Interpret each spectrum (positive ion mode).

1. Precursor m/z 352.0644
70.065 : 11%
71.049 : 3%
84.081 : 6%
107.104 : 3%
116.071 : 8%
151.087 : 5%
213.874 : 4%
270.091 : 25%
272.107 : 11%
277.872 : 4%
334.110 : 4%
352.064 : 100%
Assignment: Best ion formula, uncertain: C19H14NO4S+. Eluted at 255 s.

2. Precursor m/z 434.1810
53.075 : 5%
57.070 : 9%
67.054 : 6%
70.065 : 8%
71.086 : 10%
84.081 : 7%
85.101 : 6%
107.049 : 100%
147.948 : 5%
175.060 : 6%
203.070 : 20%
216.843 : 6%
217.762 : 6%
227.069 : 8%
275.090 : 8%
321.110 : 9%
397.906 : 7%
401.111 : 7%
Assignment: Likely formula C22H24O8 ([M+NH4]+, ion C22H28NO8+). A better scan would help confirm this. (p = 0.89). Eluted at 279 s.
Annotated peaks: 57.070 = C4H9+; 67.054 = C5H7+; 71.086 = C5H11+; 85.101 = C6H13+; 107.049 = C7H7O+; 175.060 = C7H11O5+; 203.070 = C12H11O3+; 227.069 = C14H11O3+; 275.090 = C15H15O5+

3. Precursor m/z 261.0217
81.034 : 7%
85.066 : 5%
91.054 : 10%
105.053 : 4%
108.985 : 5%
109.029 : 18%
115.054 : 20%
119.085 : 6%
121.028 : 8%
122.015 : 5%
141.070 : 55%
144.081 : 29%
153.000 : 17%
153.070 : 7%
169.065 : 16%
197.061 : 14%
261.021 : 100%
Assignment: Likely formula C13H8O4S ([M+H]+, ion C13H9O4S+). (p = 0.79). Eluted at 268 s.
Candidates for C13H8O4S [M+H]+, with the chance of each: O=C1Oc2ccccc2S(=O)(=O)c2ccccc21 (in silico): 7%; 3-hydroxy-10,10-dioxothioxanthen-9-one, O=C1c2ccccc2S(=O)(=O)c2cc(O)ccc21: 6%; O=C1c2ccccc2OS(=O)(=O)c2ccccc21 (in silico): 5%; 10,10-dioxophenoxathiine-3-carbaldehyde, O=Cc1ccc2c(c1)Oc1ccccc1S2(=O)=O: 3%; something else: 79%
Annotated peaks: 81.034 = C5H5O+; 109.029 = C6H5O2+; 115.054 = C9H7+; 121.028 = C7H5O2+; 141.070 = C11H9+; 153.000 = C7H5O2S+; 153.070 = C12H9+; 169.065 = C12H9O+; 197.061 = C13H9O2+; 261.021 = C13H9O4S+ (precursor)

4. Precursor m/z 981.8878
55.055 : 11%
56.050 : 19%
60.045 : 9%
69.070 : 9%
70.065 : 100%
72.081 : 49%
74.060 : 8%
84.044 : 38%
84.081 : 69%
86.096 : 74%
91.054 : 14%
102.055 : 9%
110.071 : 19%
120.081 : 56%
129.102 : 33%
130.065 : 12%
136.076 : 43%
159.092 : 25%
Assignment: Low-mass fragments fit 159.092 C10H11N2+, 130.065 C9H8N+, 120.081 C8H10N+, 102.055 C4H8NO2+, 91.054 C7H7+, 86.096 C5H12N+, 84.081 C5H10N+, 84.044 C4H6NO+, 74.060 C3H8NO+, 72.081 C4H10N+, 70.065 C4H8N+, 69.070 C5H9+, 60.045 C2H6NO+, 56.050 C3H6N+, 55.055 C4H7+. Eluted at 301 s.

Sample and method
Organism or sample type: Mus musculus
MS platform: Q Exactive
Study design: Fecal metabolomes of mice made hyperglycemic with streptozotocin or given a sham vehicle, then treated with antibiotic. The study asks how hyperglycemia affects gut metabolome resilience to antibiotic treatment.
Strain: C57BL/6J
Method: Q Exactive
Material: feces
Dataset: Hyperglycemic Gut Antibiotic Resilience
